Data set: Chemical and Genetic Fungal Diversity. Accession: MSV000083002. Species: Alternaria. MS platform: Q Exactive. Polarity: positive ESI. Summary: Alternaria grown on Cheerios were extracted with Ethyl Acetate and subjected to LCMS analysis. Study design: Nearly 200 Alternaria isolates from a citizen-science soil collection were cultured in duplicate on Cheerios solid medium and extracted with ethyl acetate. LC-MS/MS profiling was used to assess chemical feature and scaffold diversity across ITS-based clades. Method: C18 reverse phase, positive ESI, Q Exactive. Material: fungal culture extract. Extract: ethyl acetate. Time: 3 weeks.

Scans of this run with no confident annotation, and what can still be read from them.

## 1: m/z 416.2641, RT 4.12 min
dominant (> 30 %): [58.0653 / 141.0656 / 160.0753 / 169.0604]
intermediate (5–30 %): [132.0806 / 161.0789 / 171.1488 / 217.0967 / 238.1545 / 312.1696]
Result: Best ion formula, uncertain: C21H38NO7+. This scan alone may not settle the call.

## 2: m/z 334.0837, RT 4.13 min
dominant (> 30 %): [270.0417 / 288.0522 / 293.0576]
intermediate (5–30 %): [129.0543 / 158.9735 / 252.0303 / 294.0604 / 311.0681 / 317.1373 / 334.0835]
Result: Small ions: 129.0543 C6H9O3+. No confident formula. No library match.

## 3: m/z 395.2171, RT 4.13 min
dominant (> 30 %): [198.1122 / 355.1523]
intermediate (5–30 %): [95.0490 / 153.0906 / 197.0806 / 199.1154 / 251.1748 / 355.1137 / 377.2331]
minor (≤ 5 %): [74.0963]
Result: Best ion formula, uncertain: C20H31N2O6+. Confidence 0.68.
Assigned peaks: 74.0963 C4H12N+; 95.0490 C6H7O+; 153.0906 C9H13O2+; 197.0806 C10H13O4+; 198.1122 C10H16NO3+; 251.1748 C14H23N2O2+
